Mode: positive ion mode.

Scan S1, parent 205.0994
91.056[292]
92.060[31]
103.055[41] C8H7+ (C3H6N2O2 lost)
105.070[30]
115.056[480] C9H7+ (C2H6N2O2 lost)
116.060[87]
117.059[374] C8H7N+•
118.067[999] C8H8N+ (C3H5NO2 lost)
119.072[40]
128.051[39]
130.067[234] C9H8N+ (C2H5NO2 lost)
131.073[27]
132.082[213] C9H10N+ (C2H3NO2 lost)
142.067[303] C10H8N+ (CH5NO2 lost)
143.075[530] C10H9N+•
144.082[244] C10H10N+ (CH3NO2 lost)
146.061[285] C9H8NO+ (C2H5NO lost)
155.060[26]
159.092[49] C10H11N2+ (CH2O2 lost)
170.061[66] C11H8NO+ (H2O + NH3 lost)
Which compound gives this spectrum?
Ion C11H13N2O2+, likely [M+H]+ of C11H12N2O2; structure open. Class: Indoles and derivatives. Retention time: 59 s.
Structure candidates for C11H12N2O2 [M+H]+, most likely first: Tryptophan, NC(Cc1c[nH]c2ccccc12)C(=O)O (16%) | none of these (84%)

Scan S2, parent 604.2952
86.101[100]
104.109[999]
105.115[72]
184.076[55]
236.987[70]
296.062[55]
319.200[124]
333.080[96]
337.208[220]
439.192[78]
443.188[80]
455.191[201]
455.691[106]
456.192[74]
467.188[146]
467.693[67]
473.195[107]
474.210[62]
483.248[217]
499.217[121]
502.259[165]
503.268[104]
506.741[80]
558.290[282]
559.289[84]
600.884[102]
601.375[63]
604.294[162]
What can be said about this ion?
Neutral losses: CH2O2 to 558.290. Small ions: 105.115 C3H13N4+, 104.109 C5H14NO+. Formula: undetermined. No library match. Retention time: 377 s.

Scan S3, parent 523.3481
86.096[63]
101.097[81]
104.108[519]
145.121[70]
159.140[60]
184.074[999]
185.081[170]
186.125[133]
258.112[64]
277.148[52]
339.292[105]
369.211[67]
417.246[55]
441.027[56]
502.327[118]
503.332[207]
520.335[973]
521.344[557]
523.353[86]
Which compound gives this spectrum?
Small ions: 159.140 C9H19O2+, 104.108 C5H14NO+, 101.097 C6H13O+. Formula: undetermined. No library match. Retention time: 384 s.

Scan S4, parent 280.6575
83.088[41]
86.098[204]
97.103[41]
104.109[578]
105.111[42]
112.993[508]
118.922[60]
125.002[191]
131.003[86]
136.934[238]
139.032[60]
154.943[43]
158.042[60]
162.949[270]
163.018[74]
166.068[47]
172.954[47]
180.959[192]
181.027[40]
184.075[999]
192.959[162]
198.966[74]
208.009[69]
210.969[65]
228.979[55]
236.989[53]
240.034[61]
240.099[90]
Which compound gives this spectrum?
Likely inorganic or metal-containing ion. Retention time: 399 s.

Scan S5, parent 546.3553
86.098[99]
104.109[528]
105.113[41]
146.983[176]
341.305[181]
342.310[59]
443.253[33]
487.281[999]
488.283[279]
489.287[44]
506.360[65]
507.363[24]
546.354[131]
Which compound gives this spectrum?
Tentative composition C28H53NO7P+. A better scan would help confirm this. Retention time: 425 s.

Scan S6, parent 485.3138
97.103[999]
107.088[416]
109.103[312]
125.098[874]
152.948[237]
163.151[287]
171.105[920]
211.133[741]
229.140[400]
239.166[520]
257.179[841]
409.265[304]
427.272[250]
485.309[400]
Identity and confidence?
Small ions: 125.098 C8H13O+, 109.103 C8H13+. Formula: undetermined. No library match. Retention time: 457 s.

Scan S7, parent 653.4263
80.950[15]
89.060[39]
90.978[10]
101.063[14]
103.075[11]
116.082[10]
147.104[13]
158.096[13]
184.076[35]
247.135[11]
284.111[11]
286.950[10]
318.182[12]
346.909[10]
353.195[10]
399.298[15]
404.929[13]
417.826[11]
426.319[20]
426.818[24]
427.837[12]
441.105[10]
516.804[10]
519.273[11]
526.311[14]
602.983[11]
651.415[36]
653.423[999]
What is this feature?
Small ions: 147.104 C7H15O3+, 116.082 C4H10N3O+, 89.060 C4H9O2+. Formula: undetermined. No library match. Retention time: 461 s.

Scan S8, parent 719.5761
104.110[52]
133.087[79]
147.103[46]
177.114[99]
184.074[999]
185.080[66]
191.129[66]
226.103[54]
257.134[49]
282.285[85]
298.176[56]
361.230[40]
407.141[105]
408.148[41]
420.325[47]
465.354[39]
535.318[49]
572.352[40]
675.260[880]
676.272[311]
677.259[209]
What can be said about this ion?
Tentative composition C39H80N2O7P+. A better scan would help confirm this. Some main peaks are unassigned, so the spectrum may be mixed. Retention time: 531 s.

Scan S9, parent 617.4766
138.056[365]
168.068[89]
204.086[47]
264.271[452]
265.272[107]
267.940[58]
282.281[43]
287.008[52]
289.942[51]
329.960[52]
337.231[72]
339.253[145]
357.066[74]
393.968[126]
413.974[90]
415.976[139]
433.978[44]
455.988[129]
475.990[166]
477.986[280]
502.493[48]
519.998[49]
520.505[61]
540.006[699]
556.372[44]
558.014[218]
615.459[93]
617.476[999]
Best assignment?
Small ions: 168.068 C8H10NO3+, 138.056 C7H8NO2+. Formula: undetermined. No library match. Retention time: 541 s.

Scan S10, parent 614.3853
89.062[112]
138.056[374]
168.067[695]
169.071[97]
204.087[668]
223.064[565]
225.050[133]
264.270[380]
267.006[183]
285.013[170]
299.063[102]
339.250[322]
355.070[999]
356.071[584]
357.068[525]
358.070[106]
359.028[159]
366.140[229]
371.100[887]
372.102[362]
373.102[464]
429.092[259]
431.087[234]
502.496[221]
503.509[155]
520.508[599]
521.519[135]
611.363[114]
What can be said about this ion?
Small ions: 168.067 C8H10NO3+, 138.056 C7H8NO2+. Formula: undetermined. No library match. Retention time: 541 s.

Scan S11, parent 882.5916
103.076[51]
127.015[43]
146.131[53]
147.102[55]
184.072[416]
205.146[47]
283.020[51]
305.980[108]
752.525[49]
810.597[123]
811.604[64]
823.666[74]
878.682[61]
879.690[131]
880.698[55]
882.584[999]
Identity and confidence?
Small ions: 146.131 C6H16N3O+, 103.076 C5H11O2+. Formula: undetermined. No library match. Retention time: 543 s.

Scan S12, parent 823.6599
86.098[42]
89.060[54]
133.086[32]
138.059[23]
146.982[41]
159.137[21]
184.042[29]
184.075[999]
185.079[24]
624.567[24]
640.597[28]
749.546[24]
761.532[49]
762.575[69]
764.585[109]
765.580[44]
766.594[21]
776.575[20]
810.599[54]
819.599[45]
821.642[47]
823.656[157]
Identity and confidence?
Neutral losses: C3H9N to 764.585. Small ions: 89.060 C4H9O2+. Formula: undetermined. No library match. Retention time: 544 s.

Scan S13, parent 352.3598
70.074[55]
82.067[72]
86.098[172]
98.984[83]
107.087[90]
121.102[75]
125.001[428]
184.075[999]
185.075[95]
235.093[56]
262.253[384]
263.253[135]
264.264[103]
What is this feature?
Small ions: 121.102 C9H13+, 107.087 C8H11+, 86.098 C5H12N+. Formula: undetermined. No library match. Retention time: 571 s.

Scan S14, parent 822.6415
146.983[125]
171.118[55] C13H15+
184.046[39]
184.075[999] C5H15NO4P+
185.078[134]
259.215[30]
274.166[30]
305.982[258]
306.978[35]
316.020[35]
417.914[29]
537.685[42]
614.567[30]
640.599[82]
761.531[33]
762.559[68]
764.590[94]
765.609[72]
818.605[76]
819.591[43]
822.638[78] precursor
What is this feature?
Likely the lipid PC O-40:5 (C48H88NO7P, [M+H]+). Retention time: 591 s.

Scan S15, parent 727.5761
89.061[43]
146.984[62]
184.074[999] C5H15NO4P+
185.080[45]
267.120[38]
337.269[45]
373.223[32]
540.468[99]
541.479[189] C33H66O3P+ (C8H14N2O3 lost)
542.485[49]
664.464[95]
665.464[135]
666.470[74]
685.432[122]
686.447[48]
722.552[32]
723.550[225]
724.555[414]
725.433[40]
725.542[112]
What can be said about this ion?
Likely the lipid SM 36:3;O2 (C41H79N2O6P, [M+H]+). Retention time: 592 s.

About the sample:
Organism: Homo sapiens
Instrument: maXis
Preparation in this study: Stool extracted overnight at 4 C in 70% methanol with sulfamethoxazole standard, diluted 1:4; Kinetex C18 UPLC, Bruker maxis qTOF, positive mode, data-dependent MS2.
Clinical group: inflammatory bowel disease
Material: blood serum
Project: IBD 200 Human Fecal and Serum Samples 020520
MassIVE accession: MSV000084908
